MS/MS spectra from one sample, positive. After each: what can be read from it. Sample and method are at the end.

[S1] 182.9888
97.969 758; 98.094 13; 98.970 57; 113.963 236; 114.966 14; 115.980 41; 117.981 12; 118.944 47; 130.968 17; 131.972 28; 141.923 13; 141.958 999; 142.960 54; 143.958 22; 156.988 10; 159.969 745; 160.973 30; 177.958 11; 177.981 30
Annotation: Reads as inorganic or metal-containing ion. Confidence 0.80. Elutes at 1.5 min.

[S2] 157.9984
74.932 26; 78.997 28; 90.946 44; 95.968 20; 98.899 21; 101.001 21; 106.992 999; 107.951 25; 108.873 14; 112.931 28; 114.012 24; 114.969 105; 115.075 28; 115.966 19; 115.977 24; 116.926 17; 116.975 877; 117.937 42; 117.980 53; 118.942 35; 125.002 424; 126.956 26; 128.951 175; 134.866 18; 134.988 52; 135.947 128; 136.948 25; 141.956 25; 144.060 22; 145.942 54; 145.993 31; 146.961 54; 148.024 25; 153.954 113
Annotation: Reads as inorganic or metal-containing ion. Confidence 0.80. Elutes at 1.5 min.

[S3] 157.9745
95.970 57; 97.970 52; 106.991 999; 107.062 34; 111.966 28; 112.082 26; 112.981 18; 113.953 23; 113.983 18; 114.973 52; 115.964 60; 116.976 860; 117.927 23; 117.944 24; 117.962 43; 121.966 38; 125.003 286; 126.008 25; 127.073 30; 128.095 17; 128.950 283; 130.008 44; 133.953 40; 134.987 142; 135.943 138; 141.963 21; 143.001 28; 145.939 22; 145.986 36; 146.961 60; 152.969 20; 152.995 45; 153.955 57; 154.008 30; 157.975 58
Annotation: Reads as inorganic or metal-containing ion. Confidence 0.80. Elutes at 1.5 min.

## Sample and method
Instrument: maXis
Study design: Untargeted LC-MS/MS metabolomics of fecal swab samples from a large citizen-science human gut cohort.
Run type: blank
Title: AmericanGut3K dataset
Repository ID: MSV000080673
